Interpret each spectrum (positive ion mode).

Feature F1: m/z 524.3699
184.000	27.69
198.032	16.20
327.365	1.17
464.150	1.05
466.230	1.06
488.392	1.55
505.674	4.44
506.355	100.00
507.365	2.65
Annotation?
Best ion formula, uncertain: C26H55NO7P+. Eluted at 564 s.

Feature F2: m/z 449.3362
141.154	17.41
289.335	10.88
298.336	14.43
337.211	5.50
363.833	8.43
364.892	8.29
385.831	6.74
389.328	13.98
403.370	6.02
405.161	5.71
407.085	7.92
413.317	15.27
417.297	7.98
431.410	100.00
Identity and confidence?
Best ion formula, uncertain: C26H45N2O4+. A better scan would help confirm this. Much of the strong signal is not assigned to this ion. Eluted at 685 s.

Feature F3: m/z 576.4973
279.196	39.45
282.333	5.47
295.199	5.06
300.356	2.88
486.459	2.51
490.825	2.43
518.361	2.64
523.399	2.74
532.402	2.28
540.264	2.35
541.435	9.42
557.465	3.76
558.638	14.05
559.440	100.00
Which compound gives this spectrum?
Best ion formula, uncertain: C36H66NO4+. A better scan would help confirm this. Much of the strong signal is not assigned to this ion. Eluted at 736 s.

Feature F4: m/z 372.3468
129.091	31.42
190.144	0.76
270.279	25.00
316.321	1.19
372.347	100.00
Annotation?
Best ion formula, uncertain: C22H46NO3+. A better scan would help confirm this. Eluted at 715 s.
Peaks: 129.091 C7H13O2+; 270.279 C17H36NO+; 372.347 C22H46NO3+ (precursor)

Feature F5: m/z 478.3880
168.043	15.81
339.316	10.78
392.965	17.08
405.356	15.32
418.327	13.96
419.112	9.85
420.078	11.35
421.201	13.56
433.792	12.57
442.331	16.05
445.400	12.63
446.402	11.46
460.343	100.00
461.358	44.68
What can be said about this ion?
Best ion formula, uncertain: C29H52NO4+. Much of the strong signal is not assigned to this ion. Eluted at 680 s.

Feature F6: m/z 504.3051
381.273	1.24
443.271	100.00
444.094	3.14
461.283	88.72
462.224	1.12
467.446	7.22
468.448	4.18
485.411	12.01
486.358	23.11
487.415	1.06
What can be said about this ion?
Best ion formula, uncertain: C23H48NNaO7P+. A better scan would help confirm this. Much of the strong signal is not assigned to this ion. Eluted at 560 s.

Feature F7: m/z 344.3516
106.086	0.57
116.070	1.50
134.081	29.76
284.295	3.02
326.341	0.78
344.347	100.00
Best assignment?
Low-mass fragments fit 134.081 C5H12NO3+, 116.070 C5H10NO2+. Eluted at 635 s.

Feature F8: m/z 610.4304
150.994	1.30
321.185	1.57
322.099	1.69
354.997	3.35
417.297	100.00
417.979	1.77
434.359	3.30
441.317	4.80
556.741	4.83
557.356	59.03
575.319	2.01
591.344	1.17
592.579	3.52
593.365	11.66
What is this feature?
Composition C34H60NO8+; not identified further. A better scan would help confirm this. Eluted at 563 s.

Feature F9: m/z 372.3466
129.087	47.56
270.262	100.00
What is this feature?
Best ion formula, uncertain: C22H46NO3+. A better scan would help confirm this. Much of the strong signal is not assigned to this ion. Eluted at 679 s.

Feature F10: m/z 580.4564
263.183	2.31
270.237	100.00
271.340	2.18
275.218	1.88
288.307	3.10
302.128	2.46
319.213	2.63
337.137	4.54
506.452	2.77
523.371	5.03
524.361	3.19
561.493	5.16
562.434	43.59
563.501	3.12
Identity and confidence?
Best ion formula, uncertain: C34H62NO6+. A better scan would help confirm this. Eluted at 719 s.

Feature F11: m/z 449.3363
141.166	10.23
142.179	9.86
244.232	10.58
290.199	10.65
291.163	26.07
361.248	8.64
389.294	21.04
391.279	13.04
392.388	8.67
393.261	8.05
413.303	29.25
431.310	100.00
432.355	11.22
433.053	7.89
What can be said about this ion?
Best ion formula, uncertain: C26H45N2O4+. A better scan would help confirm this. Much of the strong signal is not assigned to this ion. Eluted at 751 s.

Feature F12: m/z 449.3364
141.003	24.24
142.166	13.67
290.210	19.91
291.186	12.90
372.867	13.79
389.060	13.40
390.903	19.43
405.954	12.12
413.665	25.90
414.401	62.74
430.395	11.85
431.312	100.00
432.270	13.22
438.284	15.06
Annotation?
Best ion formula, uncertain: C26H45N2O4+. A better scan would help confirm this. Much of the strong signal is not assigned to this ion. Eluted at 730 s.

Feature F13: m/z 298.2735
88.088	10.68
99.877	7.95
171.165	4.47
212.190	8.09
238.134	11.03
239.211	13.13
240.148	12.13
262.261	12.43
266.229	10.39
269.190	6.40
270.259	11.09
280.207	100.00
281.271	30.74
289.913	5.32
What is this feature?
Best ion formula, uncertain: C18H36NO2+. Much of the strong signal is not assigned to this ion. Eluted at 577 s.

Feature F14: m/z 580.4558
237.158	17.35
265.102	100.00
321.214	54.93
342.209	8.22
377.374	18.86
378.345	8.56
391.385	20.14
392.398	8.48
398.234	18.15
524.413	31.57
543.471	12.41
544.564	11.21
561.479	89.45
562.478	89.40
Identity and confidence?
Best ion formula, uncertain: C34H62NO6+. Eluted at 578 s.

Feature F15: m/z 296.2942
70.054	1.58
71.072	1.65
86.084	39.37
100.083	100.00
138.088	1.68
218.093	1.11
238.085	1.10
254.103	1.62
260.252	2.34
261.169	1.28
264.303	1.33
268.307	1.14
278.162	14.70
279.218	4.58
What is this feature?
Best ion formula, uncertain: C19H38NO+. A better scan would help confirm this. Eluted at 692 s.

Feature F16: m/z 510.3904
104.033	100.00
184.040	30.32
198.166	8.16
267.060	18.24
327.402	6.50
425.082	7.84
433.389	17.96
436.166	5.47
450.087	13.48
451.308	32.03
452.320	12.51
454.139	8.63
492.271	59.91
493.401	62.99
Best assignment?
Best ion formula, uncertain: C26H57NO6P+. A better scan would help confirm this. Eluted at 592 s.

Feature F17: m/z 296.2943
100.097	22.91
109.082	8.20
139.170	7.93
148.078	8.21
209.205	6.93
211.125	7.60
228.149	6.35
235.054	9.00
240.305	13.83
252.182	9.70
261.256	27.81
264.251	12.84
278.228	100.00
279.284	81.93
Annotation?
Best ion formula, uncertain: C19H38NO+. A better scan would help confirm this. Much of the strong signal is not assigned to this ion. Eluted at 653 s.

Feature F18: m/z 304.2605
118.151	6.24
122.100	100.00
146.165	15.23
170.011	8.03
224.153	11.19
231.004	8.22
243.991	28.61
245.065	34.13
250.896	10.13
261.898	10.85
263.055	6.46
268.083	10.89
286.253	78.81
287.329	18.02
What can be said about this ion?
Composition C18H35NNaO+; not identified further. Another ion of the same compound would help confirm this. Much of the strong signal is not assigned to this ion. Eluted at 573 s.

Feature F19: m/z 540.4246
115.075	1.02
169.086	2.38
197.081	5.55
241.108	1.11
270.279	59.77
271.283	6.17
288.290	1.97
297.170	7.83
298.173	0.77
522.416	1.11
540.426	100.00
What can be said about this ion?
Best ion formula, uncertain: C31H58NO6+. A better scan would help confirm this. Eluted at 771 s.
Peaks: 197.081 C10H13O4+; 270.279 C17H36NO+; 297.170 C16H25O5+; 540.426 C31H58NO6+ (precursor)

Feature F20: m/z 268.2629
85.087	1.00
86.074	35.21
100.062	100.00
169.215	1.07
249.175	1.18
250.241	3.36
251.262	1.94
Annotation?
Best ion formula, uncertain: C17H34NO+. A better scan would help confirm this. Much of the strong signal is not assigned to this ion. Eluted at 558 s.

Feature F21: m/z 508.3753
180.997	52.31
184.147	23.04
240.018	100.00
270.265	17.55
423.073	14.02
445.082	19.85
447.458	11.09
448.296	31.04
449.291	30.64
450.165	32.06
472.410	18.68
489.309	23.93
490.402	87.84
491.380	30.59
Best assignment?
Best ion formula, uncertain: C26H55NO6P+. A better scan would help confirm this. Eluted at 587 s.

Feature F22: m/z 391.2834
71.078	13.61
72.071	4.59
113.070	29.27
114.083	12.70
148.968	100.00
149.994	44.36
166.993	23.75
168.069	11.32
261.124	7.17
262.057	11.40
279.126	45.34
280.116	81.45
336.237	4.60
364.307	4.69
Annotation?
Composition C24H39O4+; not identified further. A better scan would help confirm this. Much of the strong signal is not assigned to this ion. Eluted at 727 s.

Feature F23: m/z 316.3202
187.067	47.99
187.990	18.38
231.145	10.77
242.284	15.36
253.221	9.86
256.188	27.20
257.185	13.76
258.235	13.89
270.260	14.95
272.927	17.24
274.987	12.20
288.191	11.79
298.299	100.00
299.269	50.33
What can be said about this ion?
Best ion formula, uncertain: C19H42NO2+. Eluted at 572 s.

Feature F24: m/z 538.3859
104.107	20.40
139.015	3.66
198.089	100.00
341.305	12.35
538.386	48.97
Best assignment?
C27H57NO7P+; most likely C27H56NO7P as [M+H]+. No structure assigned. Class: Glycerophospholipids. Eluted at 629 s.
Chance of each structure: CCCCCCCCCCCCCCCCOCC(COP(=O)([O-])OCCC[N+](C)(C)C)OC(C)=O as [M+H]+: 0.07; CCCCCCCCCCCCCCCCOCC(COP(=O)(OC)OCC[N+](C)(C)C)OC(C)=O as [M]+: 0.04; CCCCCCCCCCCCCCCCCC(=O)OCC(O)COP(=O)([O-])OCCC[N+](C)(C)C as [M+H]+: 0.04; other: 0.85
Peaks: 104.107 C5H14NO+; 198.089 C6H17NO4P+; 341.305 C21H41O3+; 538.386 C27H57NO7P+ (precursor)

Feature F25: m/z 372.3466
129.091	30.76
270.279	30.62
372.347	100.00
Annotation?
Composition C22H46NO3+; not identified further. A better scan would help confirm this. Eluted at 686 s.
Peaks: 129.091 C7H13O2+; 270.279 C17H36NO+; 372.347 C22H46NO3+ (precursor)

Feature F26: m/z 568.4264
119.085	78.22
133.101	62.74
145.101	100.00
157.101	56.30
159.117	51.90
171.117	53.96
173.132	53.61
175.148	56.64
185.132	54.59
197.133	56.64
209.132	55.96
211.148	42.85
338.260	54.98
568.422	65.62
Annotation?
Low-mass fragments fit 173.132 C13H17+, 171.117 C13H15+, 159.117 C12H15+, 157.101 C12H13+, 145.101 C11H13+, 133.101 C10H13+, 119.085 C9H11+. Formula candidates: C36H59NO2P+, score 0.14. Eluted at 680 s.

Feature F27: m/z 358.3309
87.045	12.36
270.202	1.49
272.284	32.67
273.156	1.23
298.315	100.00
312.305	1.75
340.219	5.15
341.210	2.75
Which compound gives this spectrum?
Best ion formula, uncertain: C21H44NO3+. A better scan would help confirm this. Much of the strong signal is not assigned to this ion. Eluted at 640 s.

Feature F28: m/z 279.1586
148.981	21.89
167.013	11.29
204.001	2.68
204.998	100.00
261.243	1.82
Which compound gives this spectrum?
Best ion formula, uncertain: C16H23O4+. A better scan would help confirm this. Much of the strong signal is not assigned to this ion. Eluted at 697 s.

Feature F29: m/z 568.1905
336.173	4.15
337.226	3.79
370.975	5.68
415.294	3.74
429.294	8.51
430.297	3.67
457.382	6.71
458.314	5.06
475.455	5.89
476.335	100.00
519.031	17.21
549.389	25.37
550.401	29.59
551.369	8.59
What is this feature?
Likely siloxane background ion. A better scan would help confirm this. Eluted at 669 s.

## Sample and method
Organism: Homo sapiens
Preparation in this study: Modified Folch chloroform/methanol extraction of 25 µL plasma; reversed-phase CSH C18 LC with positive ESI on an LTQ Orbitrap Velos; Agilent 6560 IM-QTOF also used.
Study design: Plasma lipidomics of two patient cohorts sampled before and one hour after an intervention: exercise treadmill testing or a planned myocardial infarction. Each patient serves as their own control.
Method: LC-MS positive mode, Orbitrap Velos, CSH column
Material: plasma
Extract: modified Folch chloroform/methanol
Title: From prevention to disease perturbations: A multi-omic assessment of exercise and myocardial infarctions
